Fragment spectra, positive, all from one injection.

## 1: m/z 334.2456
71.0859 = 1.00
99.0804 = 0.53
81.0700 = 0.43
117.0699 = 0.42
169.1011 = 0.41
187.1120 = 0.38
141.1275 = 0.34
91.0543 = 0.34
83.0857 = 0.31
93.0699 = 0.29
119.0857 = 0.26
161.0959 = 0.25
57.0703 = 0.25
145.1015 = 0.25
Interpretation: Tentative composition C21H33O3+. The selected precursor is its M+1 isotope peak. Estimated probability 0.89. Eluted at 310 s.

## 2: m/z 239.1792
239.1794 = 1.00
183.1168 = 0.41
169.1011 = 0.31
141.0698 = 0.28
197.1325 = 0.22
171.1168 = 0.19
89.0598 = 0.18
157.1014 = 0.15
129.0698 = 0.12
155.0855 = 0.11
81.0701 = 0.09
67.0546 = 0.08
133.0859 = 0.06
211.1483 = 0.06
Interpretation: Tentative composition C18H23+. Estimated probability 0.77. Eluted at 276 s.
Annotated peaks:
239.1794 = precursor
211.1483 = C16H19+
197.1325 = C15H17+
183.1168 = C14H15+
171.1168 = C13H15+
169.1011 = C13H13+
157.1014 = C12H13+
155.0855 = C12H11+
141.0698 = C11H9+
129.0698 = C10H9+
81.0701 = C6H9+
67.0546 = C5H7+

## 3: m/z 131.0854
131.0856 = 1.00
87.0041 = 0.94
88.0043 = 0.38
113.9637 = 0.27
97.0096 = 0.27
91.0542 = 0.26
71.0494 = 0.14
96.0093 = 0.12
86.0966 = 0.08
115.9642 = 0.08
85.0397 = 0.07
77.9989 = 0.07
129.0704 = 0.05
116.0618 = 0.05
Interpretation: The ion is C10H11+. A better scan would help confirm this. Much of the strong signal is not assigned to this ion. Eluted at 254 s.

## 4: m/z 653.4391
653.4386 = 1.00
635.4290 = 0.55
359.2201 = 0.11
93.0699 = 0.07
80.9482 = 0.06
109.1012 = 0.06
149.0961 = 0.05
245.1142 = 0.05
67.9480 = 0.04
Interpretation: Precursor loses H2O to 635.4290. Ranked ion formulas (unconfirmed): C38H62NaO7+ (score 0.76, explains 82%); C35H66KO8+ (score 0.08, explains 82%). Top candidate: [M+Na]+ of C38H62O7. If C38H62NaO7+: peaks explained: 635.4290 C38H60NaO6+, 245.1142 C13H18NaO3+, 149.0961 C10H13O+, 109.1012 C8H13+, 93.0699 C7H9+. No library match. Eluted at 317 s.

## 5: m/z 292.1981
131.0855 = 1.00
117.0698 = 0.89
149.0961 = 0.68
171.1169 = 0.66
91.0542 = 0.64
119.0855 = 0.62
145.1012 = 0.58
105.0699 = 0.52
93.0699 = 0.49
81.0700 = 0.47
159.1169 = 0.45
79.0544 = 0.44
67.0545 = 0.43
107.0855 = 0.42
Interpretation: The ion is C18H27O3+. The selected precursor is its M+1 isotope peak. Estimated probability 0.93. Eluted at 275 s.

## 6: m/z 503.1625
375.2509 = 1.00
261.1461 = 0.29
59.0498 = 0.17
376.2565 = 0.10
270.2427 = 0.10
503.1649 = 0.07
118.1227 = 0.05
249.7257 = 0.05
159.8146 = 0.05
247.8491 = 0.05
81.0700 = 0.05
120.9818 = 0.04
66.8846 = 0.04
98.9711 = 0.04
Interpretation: Low-mass fragments fit 118.1227 C6H16NO+, 59.0498 C3H7O+. No confident formula. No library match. Eluted at 305 s.

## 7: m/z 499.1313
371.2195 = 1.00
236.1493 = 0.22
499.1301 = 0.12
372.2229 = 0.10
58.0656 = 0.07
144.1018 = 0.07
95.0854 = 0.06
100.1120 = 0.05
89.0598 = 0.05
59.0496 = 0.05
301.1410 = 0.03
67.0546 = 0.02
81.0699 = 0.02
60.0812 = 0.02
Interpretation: Low-mass fragments fit 100.1120 C6H14N+, 95.0854 C7H11+, 89.0598 C4H9O2+, 58.0656 C3H8N+. No confident formula. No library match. Eluted at 265 s.

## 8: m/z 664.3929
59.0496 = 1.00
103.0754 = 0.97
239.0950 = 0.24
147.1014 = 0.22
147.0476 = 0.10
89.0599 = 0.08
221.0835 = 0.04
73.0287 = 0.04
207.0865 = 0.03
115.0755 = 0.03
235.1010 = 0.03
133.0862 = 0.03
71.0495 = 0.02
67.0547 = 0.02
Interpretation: Low-mass fragments fit 89.0599 C4H9O2+, 59.0496 C3H7O+. No confident formula. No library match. Eluted at 320 s.

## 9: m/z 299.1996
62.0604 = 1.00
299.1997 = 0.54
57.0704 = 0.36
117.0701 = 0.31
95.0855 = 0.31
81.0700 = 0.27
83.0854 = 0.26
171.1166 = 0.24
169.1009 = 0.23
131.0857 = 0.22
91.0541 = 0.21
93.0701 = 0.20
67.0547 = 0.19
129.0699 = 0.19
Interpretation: The ion is C20H27O2+. Estimated probability 1.00. Eluted at 301 s.
Annotated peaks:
299.1997 = precursor
171.1166 = C13H15+
169.1009 = C13H13+
131.0857 = C10H11+
129.0699 = C10H9+
117.0701 = C9H9+
95.0855 = C7H11+
93.0701 = C7H9+
91.0541 = C7H7+
83.0854 = C6H11+
81.0700 = C6H9+
67.0547 = C5H7+
57.0704 = C4H9+

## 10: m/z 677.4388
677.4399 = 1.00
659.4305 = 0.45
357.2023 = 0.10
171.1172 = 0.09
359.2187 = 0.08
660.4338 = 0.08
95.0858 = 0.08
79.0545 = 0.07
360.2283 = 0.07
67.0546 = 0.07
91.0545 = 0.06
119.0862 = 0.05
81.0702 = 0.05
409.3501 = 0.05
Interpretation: Tentative composition C40H62NaO7+. Estimated probability 0.79. Eluted at 316 s.
Annotated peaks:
677.4399 = precursor
659.4305 = C40H60NaO6+
359.2187 = C20H32NaO4+
357.2023 = C20H30NaO4+
171.1172 = C13H15+
119.0862 = C9H11+
95.0858 = C7H11+
91.0545 = C7H7+
81.0702 = C6H9+
79.0545 = C6H7+
67.0546 = C5H7+

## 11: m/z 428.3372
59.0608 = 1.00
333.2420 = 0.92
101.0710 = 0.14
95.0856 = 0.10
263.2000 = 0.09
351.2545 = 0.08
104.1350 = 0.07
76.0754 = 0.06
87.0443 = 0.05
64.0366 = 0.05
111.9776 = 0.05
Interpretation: The ion is C24H46NO5+. A better scan would help confirm this. Much of the strong signal is not assigned to this ion. Eluted at 288 s.

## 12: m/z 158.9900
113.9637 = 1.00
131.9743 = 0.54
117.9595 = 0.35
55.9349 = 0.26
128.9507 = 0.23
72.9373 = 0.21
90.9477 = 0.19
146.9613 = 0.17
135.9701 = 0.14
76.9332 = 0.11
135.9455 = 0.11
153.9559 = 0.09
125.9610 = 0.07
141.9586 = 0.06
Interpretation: Likely inorganic or metal-containing ion. Estimated probability 0.80. Eluted at 497 s.

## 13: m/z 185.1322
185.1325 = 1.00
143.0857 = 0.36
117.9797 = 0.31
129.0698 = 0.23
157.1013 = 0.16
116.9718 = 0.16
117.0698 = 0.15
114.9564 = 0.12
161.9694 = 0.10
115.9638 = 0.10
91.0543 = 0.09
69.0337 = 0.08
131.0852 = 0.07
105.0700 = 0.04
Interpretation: Tentative composition C14H17+. Estimated probability 0.81. Eluted at 273 s.
Annotated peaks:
185.1325 = precursor
157.1013 = C12H13+
143.0857 = C11H11+
131.0852 = C10H11+
129.0698 = C10H9+
117.0698 = C9H9+
105.0700 = C8H9+
91.0543 = C7H7+

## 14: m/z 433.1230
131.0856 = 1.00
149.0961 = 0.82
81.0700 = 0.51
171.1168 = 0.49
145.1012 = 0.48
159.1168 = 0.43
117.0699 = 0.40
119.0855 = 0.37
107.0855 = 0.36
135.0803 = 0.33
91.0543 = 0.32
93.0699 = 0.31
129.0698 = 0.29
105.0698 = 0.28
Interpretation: Low-mass fragments fit 171.1168 C13H15+, 159.1168 C12H15+, 149.0961 C10H13O+, 145.1012 C11H13+, 131.0856 C10H11+, 129.0698 C10H9+, 119.0855 C9H11+, 117.0699 C9H9+, 107.0855 C8H11+, 105.0698 C8H9+, 93.0699 C7H9+, 91.0543 C7H7+, 81.0700 C6H9+. Possible markers: 91.0543 (benzyl or tropylium). Ranked ion formulas (unconfirmed): C20H21N2O9+ (score 0.30, explains 96%). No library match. Eluted at 269 s.

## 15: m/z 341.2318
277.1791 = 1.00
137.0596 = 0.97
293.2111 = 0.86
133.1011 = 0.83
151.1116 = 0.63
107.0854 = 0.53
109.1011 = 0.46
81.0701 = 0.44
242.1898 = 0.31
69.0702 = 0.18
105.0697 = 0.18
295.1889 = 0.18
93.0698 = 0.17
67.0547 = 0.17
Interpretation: Tentative composition C19H33O5+. Estimated probability 0.83. Eluted at 284 s.
Annotated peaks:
295.1889 = C17H27O4+
293.2111 = C18H29O3+
277.1791 = C17H25O3+
151.1116 = C10H15O+
137.0596 = C8H9O2+
133.1011 = C10H13+
109.1011 = C8H13+
107.0854 = C8H11+
105.0697 = C8H9+
93.0698 = C7H9+
81.0701 = C6H9+
69.0702 = C5H9+
67.0547 = C5H7+

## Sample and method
Source given for the study: environmental samples
Mass spectrometer: Q Exactive
Preparation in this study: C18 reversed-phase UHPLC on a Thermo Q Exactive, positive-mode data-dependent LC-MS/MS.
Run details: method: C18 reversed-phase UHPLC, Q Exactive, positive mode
Data set: EMP 500 Metabolomics
